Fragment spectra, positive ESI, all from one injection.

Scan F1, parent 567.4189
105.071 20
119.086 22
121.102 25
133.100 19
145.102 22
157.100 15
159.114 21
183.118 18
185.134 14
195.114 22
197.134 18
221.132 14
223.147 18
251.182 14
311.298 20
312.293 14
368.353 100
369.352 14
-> Best ion formula, uncertain: C40H55O2+. Class: Prenol lipids. RT = 441 s.
Annotated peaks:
  105.071 C8H9+
  119.086 C9H11+
  121.102 C9H13+
  133.100 C10H13+
  145.102 C11H13+
  157.100 C12H13+
  183.118 C14H15+
  185.134 C14H17+
  197.134 C15H17+
  221.132 C17H17+
  223.147 C17H19+
  251.182 C19H23+
  311.298 C20H39O2+
  369.352 C27H45+

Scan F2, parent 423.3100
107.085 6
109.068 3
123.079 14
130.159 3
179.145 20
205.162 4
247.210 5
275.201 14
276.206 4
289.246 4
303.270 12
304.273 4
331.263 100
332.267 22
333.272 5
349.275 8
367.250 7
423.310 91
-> Likely formula C25H42O5 ([M+H]+, ion C25H43O5+). RT = 332 s.
Annotated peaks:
  107.085 C8H11+
  123.079 C8H11O+
  179.145 C12H19O+
  275.201 C18H27O2+
  303.270 C21H35O+
  331.263 C22H35O2+
  349.275 C22H37O3+
  367.250 C21H35O5+
  423.310 precursor

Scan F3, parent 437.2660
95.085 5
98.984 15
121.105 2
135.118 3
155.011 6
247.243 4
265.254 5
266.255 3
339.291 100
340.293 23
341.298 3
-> Likely formula C21H41O7P ([M+H]+, ion C21H42O7P+). Class: Glycerophospholipids. RT = 338 s.
Annotated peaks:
  95.085 C7H11+
  98.984 H4O4P+
  155.011 C3H8O5P+
  247.243 C18H31+
  265.254 C18H33O+
  339.291 C21H39O3+

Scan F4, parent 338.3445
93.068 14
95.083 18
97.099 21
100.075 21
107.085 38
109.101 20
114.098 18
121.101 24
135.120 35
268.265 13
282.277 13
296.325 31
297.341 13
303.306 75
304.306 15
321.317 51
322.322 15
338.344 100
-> Ion formula C22H44NO+; adduct and structure open. RT = 482 s.
Annotated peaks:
  100.075 C5H10NO+
  107.085 C8H11+
  109.101 C8H13+
  121.101 C9H13+
  268.265 C17H34NO+
  282.277 C18H36NO+
  303.306 C22H39+
  321.317 C22H41O+
  338.344 precursor

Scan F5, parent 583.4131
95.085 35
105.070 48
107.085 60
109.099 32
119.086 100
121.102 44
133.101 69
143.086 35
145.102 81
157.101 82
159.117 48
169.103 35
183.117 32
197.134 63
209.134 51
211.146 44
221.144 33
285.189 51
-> Likely formula C40H54O3 ([M+H]+, ion C40H55O3+). Class: Prenol lipids. RT = 438 s.
Annotated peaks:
  95.085 C7H11+
  105.070 C8H9+
  107.085 C8H11+
  119.086 C9H11+
  121.102 C9H13+
  133.101 C10H13+
  143.086 C11H11+
  145.102 C11H13+
  157.101 C12H13+
  159.117 C12H15+
  169.103 C13H13+
  183.117 C14H15+
  197.134 C15H17+
  209.134 C16H17+
  285.189 C19H25O2+

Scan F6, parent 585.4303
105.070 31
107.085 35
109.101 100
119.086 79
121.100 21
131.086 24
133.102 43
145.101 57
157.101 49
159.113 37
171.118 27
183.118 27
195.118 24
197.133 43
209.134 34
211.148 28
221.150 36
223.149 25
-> Likely formula C40H56O3 ([M+H]+, ion C40H57O3+). RT = 455 s.
Annotated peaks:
  105.070 C8H9+
  107.085 C8H11+
  109.101 C8H13+
  119.086 C9H11+
  121.100 C9H13+
  131.086 C10H11+
  133.102 C10H13+
  145.101 C11H13+
  157.101 C12H13+
  171.118 C13H15+
  183.118 C14H15+
  195.118 C15H15+
  197.133 C15H17+
  209.134 C16H17+
  211.148 C16H19+
  223.149 C17H19+
Ranked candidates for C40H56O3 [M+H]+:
  Antheraxanthin, CC(C=CC=C(C)C=CC1=C(C)CC(O)CC1(C)C)=CC=CC=C(C)C=CC=C(C)C=CC12OC1(C)CC(O)CC2(C)C: 0.24
  capsanthin, CC(C=CC=C(C)C=CC(=O)C1(C)CC(O)CC1(C)C)=CC=CC=C(C)C=CC=C(C)C=CC1=C(C)CC(O)CC1(C)C: 0.21
  CC(=O)CCCC(C)(C)C(=O)C=CC(C)=CC=CC(C)=CC=CC=C(C)C=CC=C(C)C=CC12OC1(C)CCCC2(C)C: 0.04
  not listed: 0.51

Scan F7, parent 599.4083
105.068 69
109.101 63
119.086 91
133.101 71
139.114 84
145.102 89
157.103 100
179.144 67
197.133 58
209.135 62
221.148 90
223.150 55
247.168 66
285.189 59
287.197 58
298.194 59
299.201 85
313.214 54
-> Best ion formula, uncertain: C40H55O4+. RT = 422 s.
Annotated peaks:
  109.101 C8H13+
  119.086 C9H11+
  133.101 C10H13+
  139.114 C9H15O+
  145.102 C11H13+
  157.103 C12H13+
  179.144 C12H19O+
  197.133 C15H17+
  209.135 C16H17+
  223.150 C17H19+
  247.168 C16H23O2+
  285.189 C19H25O2+
  299.201 C20H27O2+
  313.214 C21H29O2+

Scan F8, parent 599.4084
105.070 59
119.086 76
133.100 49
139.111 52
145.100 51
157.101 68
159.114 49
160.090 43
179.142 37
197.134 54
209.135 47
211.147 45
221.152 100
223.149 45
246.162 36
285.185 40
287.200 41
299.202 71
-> Best ion formula, uncertain: C40H55O4+. RT = 453 s.
Annotated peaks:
  105.070 C8H9+
  119.086 C9H11+
  133.100 C10H13+
  139.111 C9H15O+
  145.100 C11H13+
  157.101 C12H13+
  179.142 C12H19O+
  197.134 C15H17+
  209.135 C16H17+
  211.147 C16H19+
  221.152 C14H21O2+
  223.149 C17H19+
  285.185 C19H25O2+
  287.200 C19H27O2+
  299.202 C20H27O2+

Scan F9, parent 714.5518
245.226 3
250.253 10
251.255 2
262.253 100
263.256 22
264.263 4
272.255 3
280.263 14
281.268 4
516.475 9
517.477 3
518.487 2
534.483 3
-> Tentatively the lipid HexCer 34:2;O3 (C40H75NO9, [M+H]+). RT = 491 s.
Annotated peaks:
  250.253 C17H32N+
  262.253 C18H32N+
  280.263 C18H34NO+
  516.475 C34H62NO2+

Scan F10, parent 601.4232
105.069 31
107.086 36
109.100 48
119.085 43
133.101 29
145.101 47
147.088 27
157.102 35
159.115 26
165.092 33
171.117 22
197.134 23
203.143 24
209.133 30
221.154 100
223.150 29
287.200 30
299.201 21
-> Best ion formula, uncertain: C40H57O4+. RT = 439 s.
Annotated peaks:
  105.069 C8H9+
  107.086 C8H11+
  109.100 C8H13+
  119.085 C9H11+
  133.101 C10H13+
  145.101 C11H13+
  157.102 C12H13+
  165.092 C10H13O2+
  171.117 C13H15+
  197.134 C15H17+
  203.143 C14H19O+
  209.133 C16H17+
  221.154 C14H21O2+
  223.150 C17H19+
  287.200 C19H27O2+
  299.201 C20H27O2+
Ranked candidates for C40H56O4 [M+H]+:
  9'-cis-neoxanthin, CC(C=C=C1C(C)(C)CC(O)CC1(C)O)=CC=CC(C)=CC=CC=C(C)C=CC=C(C)C=CC12OC1(C)CC(O)CC2(C)C: 0.11
  violaxanthin, CC(C=CC=C(C)C=CC12OC1(C)CC(O)CC2(C)C)=CC=CC=C(C)C=CC=C(C)C=CC12OC1(C)CC(O)CC2(C)C: 0.09
  not listed: 0.80

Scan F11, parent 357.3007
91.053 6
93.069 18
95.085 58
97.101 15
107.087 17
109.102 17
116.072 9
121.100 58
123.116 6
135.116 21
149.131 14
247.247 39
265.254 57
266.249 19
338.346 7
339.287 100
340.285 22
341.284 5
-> Ion formula C21H41O4+; adduct and structure open. RT = 403 s.
Annotated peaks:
  93.069 C7H9+
  95.085 C7H11+
  97.101 C7H13+
  107.087 C8H11+
  109.102 C8H13+
  121.100 C9H13+
  123.116 C9H15+
  135.116 C10H15+
  149.131 C11H17+
  265.254 C18H33O+

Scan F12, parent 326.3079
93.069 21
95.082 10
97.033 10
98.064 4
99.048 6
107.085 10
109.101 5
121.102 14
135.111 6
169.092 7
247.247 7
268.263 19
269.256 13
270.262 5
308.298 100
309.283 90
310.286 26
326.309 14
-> Likely formula C20H39NO2 ([M+H]+, ion C20H40NO2+). RT = 386 s.
Annotated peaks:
  93.069 C7H9+
  107.085 C8H11+
  109.101 C8H13+
  121.102 C9H13+
  268.263 C17H34NO+
  308.298 C20H38NO+
  309.283 C20H37O2+
  326.309 precursor

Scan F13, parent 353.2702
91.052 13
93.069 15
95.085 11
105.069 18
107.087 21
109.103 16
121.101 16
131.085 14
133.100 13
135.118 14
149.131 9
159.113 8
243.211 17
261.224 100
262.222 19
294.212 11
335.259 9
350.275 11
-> Likely formula C21H36O4 ([M+H]+, ion C21H37O4+). A better scan would help confirm this. RT = 358 s.
Annotated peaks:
  93.069 C7H9+
  95.085 C7H11+
  105.069 C8H9+
  107.087 C8H11+
  109.103 C8H13+
  121.101 C9H13+
  131.085 C10H11+
  133.100 C10H13+
  135.118 C10H15+
  149.131 C11H17+
  243.211 C18H27+
  261.224 C18H29O+
  335.259 C21H35O3+

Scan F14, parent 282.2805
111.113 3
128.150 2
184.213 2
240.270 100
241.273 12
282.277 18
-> Best ion formula, uncertain: C18H36NO+. RT = 400 s.
Annotated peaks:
  240.270 C16H34N+
  282.277 precursor

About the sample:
Organisms in the study include: Solanum lycopersicum, Capsicum annuum, Solanum umbelliferum
Mass spectrometer: micrOTOF-Q II
Preparation in this study: Tissue extracted in 2:2:1 ethyl acetate:methanol:water with bead beating, dried, resuspended in 9:1 methanol:water; Agilent 1290 UHPLC, C18 Kinetex column, Bruker QTOF ESI positive, DDA.
Material: fruit
Extract: ethyl acetate:methanol:water 2:2:1
Dataset: 3D Nightshades MTQ
Repository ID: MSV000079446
